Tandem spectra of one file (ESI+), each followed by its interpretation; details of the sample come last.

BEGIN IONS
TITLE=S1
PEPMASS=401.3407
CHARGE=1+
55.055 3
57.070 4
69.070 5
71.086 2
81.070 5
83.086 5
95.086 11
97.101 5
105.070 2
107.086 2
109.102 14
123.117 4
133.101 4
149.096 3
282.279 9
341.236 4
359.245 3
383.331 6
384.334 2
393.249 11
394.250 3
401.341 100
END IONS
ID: Ion C27H45O2+, likely [M+H]+ of C27H44O2; structure open. (p = 0.76). tR 1331 s.
Annotated peaks: 401.341 precursor; 383.331 C27H43O+ loss of H2O; 149.096 C10H13O+; 133.101 C10H13+; 123.117 C9H15+; 109.102 C8H13+; 107.086 C8H11+; 105.070 C8H9+; 97.101 C7H13+; 95.086 C7H11+; 83.086 C6H11+; 81.070 C6H9+; 71.086 C5H11+; 69.070 C5H9+; 57.070 C4H9+; 55.055 C4H7+
Structure candidates for C27H44O2 [M+H]+, most likely first: CCC(CCC(C)C1CCC2C1CCC1C3CCC(O)CC3=CC(=O)C12)C(C)C (7%); 7-Oxocholesterol, CC(C)CCCC(C)C1CCC2C3C(=O)C=C4CC(O)CCC4(C)C3CCC12C (5%); CC(C)CCCC(C)C1CCC2C3C(C)CC4OC(=O)C=CC4(C)C3CCC12C (3%); not listed (85%)

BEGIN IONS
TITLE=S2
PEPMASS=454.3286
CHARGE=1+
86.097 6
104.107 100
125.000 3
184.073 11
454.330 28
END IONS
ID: Probably LPC O-14:0, C22H48NO6P, as [M+H]+. (p = 0.80). tR 1332 s.
Annotated peaks: 454.330 precursor; 184.073 C5H15NO4P+; 104.107 C5H14NO+; 86.097 C5H12N+

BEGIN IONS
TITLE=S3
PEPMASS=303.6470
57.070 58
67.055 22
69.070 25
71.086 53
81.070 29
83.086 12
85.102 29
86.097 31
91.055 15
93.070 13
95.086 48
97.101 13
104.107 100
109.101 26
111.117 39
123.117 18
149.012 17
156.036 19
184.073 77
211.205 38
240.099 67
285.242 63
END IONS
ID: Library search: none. Formula: undetermined. Fragments with one fitting formula: 97.101 C7H13+, 95.086 C7H11+, 93.070 C7H9+, 91.055 C7H7+, 86.097 C5H12N+, 85.102 C6H13+, 83.086 C6H11+, 81.070 C6H9+, 71.086 C5H11+, 69.070 C5H9+, 67.055 C5H7+, 57.070 C4H9+. tR 1333 s.

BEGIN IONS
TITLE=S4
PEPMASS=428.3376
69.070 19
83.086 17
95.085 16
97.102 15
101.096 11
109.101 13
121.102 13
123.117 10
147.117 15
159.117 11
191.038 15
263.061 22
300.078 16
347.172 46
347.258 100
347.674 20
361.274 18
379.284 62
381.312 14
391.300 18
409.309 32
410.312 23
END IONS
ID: Ion formula probably C24H46NO5+. (p = 0.57). tR 1335 s.
Annotated peaks: 379.284 C23H39O4+ loss of CH7NO; 361.274 C23H37O3+ loss of CH9NO2; 347.258 C22H35O3+ loss of C2H11NO2; 159.117 C12H15+; 147.117 C11H15+; 123.117 C9H15+; 121.102 C9H13+; 109.101 C8H13+; 101.096 C6H13O+; 97.102 C7H13+; 95.085 C7H11+; 83.086 C6H11+; 69.070 C5H9+

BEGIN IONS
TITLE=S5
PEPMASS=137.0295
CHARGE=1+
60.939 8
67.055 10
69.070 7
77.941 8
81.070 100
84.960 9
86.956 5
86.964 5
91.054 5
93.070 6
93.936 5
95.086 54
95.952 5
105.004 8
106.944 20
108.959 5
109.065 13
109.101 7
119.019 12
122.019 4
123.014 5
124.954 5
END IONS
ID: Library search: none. Formula: undetermined. Mass differences fit H2O to 119.019. tR 1336 s.

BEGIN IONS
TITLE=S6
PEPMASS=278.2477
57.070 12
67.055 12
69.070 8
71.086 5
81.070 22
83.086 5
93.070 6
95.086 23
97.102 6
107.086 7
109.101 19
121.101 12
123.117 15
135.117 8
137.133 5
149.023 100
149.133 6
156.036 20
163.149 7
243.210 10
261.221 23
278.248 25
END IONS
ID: Ion formula probably C18H32NO+. (p = 0.88). tR 1337 s.
Annotated peaks: 278.248 precursor; 261.221 C18H29O+ loss of NH3; 243.210 C18H27+ loss of H2O + NH3; 163.149 C12H19+; 149.133 C11H17+; 137.133 C10H17+; 135.117 C10H15+; 123.117 C9H15+; 121.101 C9H13+; 109.101 C8H13+; 107.086 C8H11+; 97.102 C7H13+; 95.086 C7H11+; 93.070 C7H9+; 83.086 C6H11+; 81.070 C6H9+; 71.086 C5H11+; 69.070 C5H9+; 67.055 C5H7+; 57.070 C4H9+

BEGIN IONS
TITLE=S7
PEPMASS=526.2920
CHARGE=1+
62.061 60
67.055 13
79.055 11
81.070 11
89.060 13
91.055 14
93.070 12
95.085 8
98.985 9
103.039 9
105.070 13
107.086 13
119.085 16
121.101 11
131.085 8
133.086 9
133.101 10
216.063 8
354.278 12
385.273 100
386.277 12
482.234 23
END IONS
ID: Ion formula C27H45NO7P+; adduct and structure open. Likely class: Glycerophospholipids. (p = 1.00). tR 1337 s.
Annotated peaks: 216.063 C5H15NO6P+; 133.101 C10H13+; 131.085 C10H11+; 121.101 C9H13+; 119.085 C9H11+; 107.086 C8H11+; 105.070 C8H9+; 103.039 C4H7O3+; 98.985 H4O4P+; 95.085 C7H11+; 93.070 C7H9+; 91.055 C7H7+; 81.070 C6H9+; 79.055 C6H7+; 67.055 C5H7+; 62.061 C2H8NO+

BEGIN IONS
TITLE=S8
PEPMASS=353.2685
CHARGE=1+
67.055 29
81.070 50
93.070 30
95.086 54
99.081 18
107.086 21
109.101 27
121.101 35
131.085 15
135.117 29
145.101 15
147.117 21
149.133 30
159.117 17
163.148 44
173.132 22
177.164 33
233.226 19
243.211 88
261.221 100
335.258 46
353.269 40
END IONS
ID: A weak lead: MG 18:3, C21H36O4, [M+H]+. (p = 0.56). tR 1339 s.
Annotated peaks: 353.269 precursor; 335.258 C21H35O3+ loss of H2O; 261.221 C18H29O+ loss of C3H8O3; 243.211 C18H27+; 177.164 C13H21+; 173.132 C13H17+; 163.148 C12H19+; 159.117 C12H15+; 149.133 C11H17+; 147.117 C11H15+; 145.101 C11H13+; 135.117 C10H15+; 131.085 C10H11+; 121.101 C9H13+; 109.101 C8H13+; 107.086 C8H11+; 99.081 C6H11O+; 95.086 C7H11+; 93.070 C7H9+; 81.070 C6H9+; 67.055 C5H7+

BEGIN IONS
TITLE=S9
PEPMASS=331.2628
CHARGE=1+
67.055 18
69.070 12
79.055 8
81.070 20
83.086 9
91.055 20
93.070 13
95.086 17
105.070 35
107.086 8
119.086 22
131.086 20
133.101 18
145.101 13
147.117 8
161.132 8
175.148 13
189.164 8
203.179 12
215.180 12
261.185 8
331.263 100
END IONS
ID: Ion C22H35O2+, likely [M+H]+ of C22H34O2; structure open. (p = 0.80). tR 1339 s.
Annotated peaks: 331.263 precursor; 261.185 C17H25O2+ loss of C5H10; 215.180 C16H23+; 203.179 C15H23+; 189.164 C14H21+; 175.148 C13H19+; 161.132 C12H17+; 147.117 C11H15+; 145.101 C11H13+; 133.101 C10H13+; 131.086 C10H11+; 119.086 C9H11+; 107.086 C8H11+; 105.070 C8H9+; 95.086 C7H11+; 93.070 C7H9+; 91.055 C7H7+; 83.086 C6H11+; 81.070 C6H9+; 79.055 C6H7+; 69.070 C5H9+; 67.055 C5H7+

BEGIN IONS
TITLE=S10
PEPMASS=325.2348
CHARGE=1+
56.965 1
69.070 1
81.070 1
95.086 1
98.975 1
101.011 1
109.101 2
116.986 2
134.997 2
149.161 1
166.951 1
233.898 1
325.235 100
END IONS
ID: Ion formula C17H34NaO4+; adduct and structure open. This ion alone may not settle the call. tR 1340 s.

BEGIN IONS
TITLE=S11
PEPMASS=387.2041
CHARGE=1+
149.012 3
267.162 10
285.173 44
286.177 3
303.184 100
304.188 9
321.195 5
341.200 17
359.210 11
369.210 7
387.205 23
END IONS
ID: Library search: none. Formula candidates: C23H28N2NaO2+, score 0.08. Mass differences fit CO to 359.210, CH2O2 to 341.200. tR 1341 s.

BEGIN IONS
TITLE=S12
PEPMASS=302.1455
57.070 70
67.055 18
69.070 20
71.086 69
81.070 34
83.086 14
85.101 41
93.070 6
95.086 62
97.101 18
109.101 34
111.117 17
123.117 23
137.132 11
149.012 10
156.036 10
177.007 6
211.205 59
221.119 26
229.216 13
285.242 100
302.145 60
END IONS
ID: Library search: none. Formula: undetermined. Fragments with one fitting formula: 137.132 C10H17+, 97.101 C7H13+, 95.086 C7H11+, 93.070 C7H9+, 85.101 C6H13+, 83.086 C6H11+, 81.070 C6H9+, 71.086 C5H11+, 69.070 C5H9+, 67.055 C5H7+, 57.070 C4H9+. tR 1341 s.

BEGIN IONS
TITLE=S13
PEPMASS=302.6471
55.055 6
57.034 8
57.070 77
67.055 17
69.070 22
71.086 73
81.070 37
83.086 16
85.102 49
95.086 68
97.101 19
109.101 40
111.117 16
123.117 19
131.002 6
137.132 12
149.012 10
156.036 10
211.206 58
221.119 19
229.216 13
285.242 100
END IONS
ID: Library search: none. Formula: undetermined. Fragments with one fitting formula: 97.101 C7H13+, 95.086 C7H11+, 85.102 C6H13+, 83.086 C6H11+, 81.070 C6H9+, 71.086 C5H11+, 69.070 C5H9+, 67.055 C5H7+, 57.070 C4H9+, 57.034 C3H5O+, 55.055 C4H7+. tR 1342 s.

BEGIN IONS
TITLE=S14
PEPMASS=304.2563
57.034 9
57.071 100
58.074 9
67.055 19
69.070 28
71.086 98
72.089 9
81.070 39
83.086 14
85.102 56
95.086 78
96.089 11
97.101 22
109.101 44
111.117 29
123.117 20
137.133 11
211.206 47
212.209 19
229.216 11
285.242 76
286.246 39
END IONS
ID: Probably MG 14:0, C17H34O4, as [M+H]+. What was isolated is the M+1 isotope of that ion. (p = 0.76). tR 1343 s.

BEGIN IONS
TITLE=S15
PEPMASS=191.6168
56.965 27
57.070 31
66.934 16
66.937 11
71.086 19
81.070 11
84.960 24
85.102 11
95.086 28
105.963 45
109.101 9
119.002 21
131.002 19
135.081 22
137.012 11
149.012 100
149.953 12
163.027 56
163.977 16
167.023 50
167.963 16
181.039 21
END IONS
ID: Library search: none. Formula: undetermined. tR 1343 s.

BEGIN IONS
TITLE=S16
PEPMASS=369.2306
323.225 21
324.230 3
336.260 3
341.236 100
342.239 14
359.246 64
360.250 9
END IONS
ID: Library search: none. Formula: undetermined. Mass differences fit CO to 341.236, CH2O2 to 323.225. tR 1343 s.

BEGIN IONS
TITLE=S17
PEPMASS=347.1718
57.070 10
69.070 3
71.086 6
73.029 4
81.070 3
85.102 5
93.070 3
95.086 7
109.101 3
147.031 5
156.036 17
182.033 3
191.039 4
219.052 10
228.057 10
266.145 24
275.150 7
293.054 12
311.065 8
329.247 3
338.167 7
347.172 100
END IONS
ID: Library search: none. Formula: undetermined. Fragments with one fitting formula: 109.101 C8H13+, 95.086 C7H11+, 93.070 C7H9+, 85.102 C6H13+, 81.070 C6H9+, 73.029 C3H5O2+, 71.086 C5H11+, 69.070 C5H9+, 57.070 C4H9+. tR 1344 s.

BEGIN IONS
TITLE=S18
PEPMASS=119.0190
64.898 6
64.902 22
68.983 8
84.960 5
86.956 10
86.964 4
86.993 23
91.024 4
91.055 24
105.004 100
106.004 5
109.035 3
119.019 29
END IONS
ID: Probably not a sample metabolite as such: magnesium adduct ion, MgC2H7O4+. (p = 0.97). tR 1344 s.

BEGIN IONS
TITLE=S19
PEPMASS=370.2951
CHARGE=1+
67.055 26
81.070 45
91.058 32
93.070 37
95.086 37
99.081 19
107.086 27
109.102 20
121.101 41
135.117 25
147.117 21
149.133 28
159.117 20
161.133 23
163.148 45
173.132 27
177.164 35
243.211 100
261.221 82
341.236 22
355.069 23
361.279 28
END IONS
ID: A weak lead: MG 18:3, C21H36O4, [M+NH4]+. (p = 0.51). tR 1348 s.
Annotated peaks: 261.221 C18H29O+; 243.211 C18H27+; 177.164 C13H21+; 173.132 C13H17+; 163.148 C12H19+; 161.133 C12H17+; 159.117 C12H15+; 149.133 C11H17+; 147.117 C11H15+; 135.117 C10H15+; 121.101 C9H13+; 109.102 C8H13+; 107.086 C8H11+; 99.081 C6H11O+; 95.086 C7H11+; 93.070 C7H9+; 81.070 C6H9+; 67.055 C5H7+

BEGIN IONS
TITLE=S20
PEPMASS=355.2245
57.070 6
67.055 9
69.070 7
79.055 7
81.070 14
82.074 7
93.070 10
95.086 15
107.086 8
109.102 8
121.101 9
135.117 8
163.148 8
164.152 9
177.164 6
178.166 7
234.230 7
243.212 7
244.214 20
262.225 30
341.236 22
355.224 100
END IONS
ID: Ion C21H32NaO3+, likely [M+Na]+ of C21H32O3; structure open. This ion alone may not settle the call. (p = 0.91). tR 1348 s.
Annotated peaks: 355.224 precursor; 243.212 C18H27+; 177.164 C13H21+; 163.148 C12H19+; 135.117 C10H15+; 121.101 C9H13+; 109.102 C8H13+; 107.086 C8H11+; 95.086 C7H11+; 93.070 C7H9+; 81.070 C6H9+; 79.055 C6H7+; 69.070 C5H9+; 67.055 C5H7+; 57.070 C4H9+

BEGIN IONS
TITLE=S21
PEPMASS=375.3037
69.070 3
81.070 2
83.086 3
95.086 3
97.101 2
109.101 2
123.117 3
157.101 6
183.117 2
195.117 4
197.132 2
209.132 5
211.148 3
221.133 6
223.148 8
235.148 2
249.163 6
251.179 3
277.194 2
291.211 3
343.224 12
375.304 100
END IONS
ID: Ion formula probably C28H39+. This ion alone may not settle the call. (p = 0.65). tR 1349 s.
Annotated peaks: 375.304 precursor; 291.211 C22H27+ loss of C6H12; 251.179 C19H23+; 249.163 C19H21+; 235.148 C18H19+; 223.148 C17H19+; 221.133 C17H17+; 211.148 C16H19+; 209.132 C16H17+; 197.132 C15H17+; 195.117 C15H15+; 183.117 C14H15+; 157.101 C12H13+; 123.117 C9H15+; 109.101 C8H13+; 97.101 C7H13+; 95.086 C7H11+; 83.086 C6H11+; 81.070 C6H9+; 69.070 C5H9+

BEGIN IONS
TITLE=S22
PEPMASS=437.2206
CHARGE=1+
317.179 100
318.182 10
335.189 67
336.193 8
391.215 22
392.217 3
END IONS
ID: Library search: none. Formula candidates: C21H33N4O4S+, score 0.10. Mass differences fit CH2O2 to 391.215. tR 1349 s.

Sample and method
Organism: Pavona decussata
Instrument: ThermoTM Q-ExactiveTM mass spectrometer
Preparation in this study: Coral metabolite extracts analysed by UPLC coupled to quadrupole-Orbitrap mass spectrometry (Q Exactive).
Material: coral
Study: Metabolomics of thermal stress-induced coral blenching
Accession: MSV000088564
